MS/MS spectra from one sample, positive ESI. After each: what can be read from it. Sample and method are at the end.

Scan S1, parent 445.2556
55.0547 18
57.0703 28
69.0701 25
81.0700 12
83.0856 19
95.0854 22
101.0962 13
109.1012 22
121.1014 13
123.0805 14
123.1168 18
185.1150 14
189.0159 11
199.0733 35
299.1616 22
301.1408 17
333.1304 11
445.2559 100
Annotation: Best ion formula, uncertain: C24H38NaO6+. Elutes at 5.6 min.
Fragment ions: 445.2559 C24H38NaO6+ (precursor) | 333.1304 C16H22NaO6+ loss of C8H16 | 301.1408 C16H22NaO4+ loss of C8H16O2 | 299.1616 C17H24NaO3+ loss of C7H14O3 | 199.0733 C11H12NaO2+ | 189.0159 C8H6NaO4+ | 185.1150 C8H18NaO3+ | 123.0805 C8H11O+ | 109.1012 C8H13+ | 101.0962 C6H13O+ | 95.0854 C7H11+ | 83.0856 C6H11+ | 81.0700 C6H9+ | 69.0701 C5H9+ | 57.0703 C4H9+ | 55.0547 C4H7+

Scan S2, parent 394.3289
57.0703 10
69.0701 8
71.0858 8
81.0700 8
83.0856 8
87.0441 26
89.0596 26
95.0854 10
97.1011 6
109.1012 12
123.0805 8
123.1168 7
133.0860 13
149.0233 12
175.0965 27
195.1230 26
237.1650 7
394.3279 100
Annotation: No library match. No confident formula. By mass alone: 133.0860 C6H13O3+, 123.0805 C8H11O+, 109.1012 C8H13+, 97.1011 C7H13+, 95.0854 C7H11+, 89.0596 C4H9O2+, 87.0441 C4H7O2+, 83.0856 C6H11+, 81.0700 C6H9+, 71.0858 C5H11+, 69.0701 C5H9+, 57.0703 C4H9+. Elutes at 5.6 min.

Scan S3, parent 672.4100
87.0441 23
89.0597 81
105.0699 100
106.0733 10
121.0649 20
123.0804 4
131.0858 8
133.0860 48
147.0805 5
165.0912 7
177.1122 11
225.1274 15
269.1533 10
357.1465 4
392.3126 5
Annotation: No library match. Ranked ion formulas (unconfirmed): C38H58NO9+ (score 0.78, explains 93%). Assuming C38H58NO9+: assigned ions: 269.1533 C18H21O2+, 225.1274 C16H17O+, 165.0912 C10H13O2+, 147.0805 C10H11O+, 131.0858 C10H11+, 123.0804 C8H11O+, 121.0649 C8H9O+, 105.0699 C8H9+, 87.0441 C4H7O2+. Elutes at 5.6 min.

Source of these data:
Instrument: Q Exactive
Sample: run type: blank
Dataset: Mice GI lumen contents
Keywords: Metabolomics, Mice, Mice GI contents
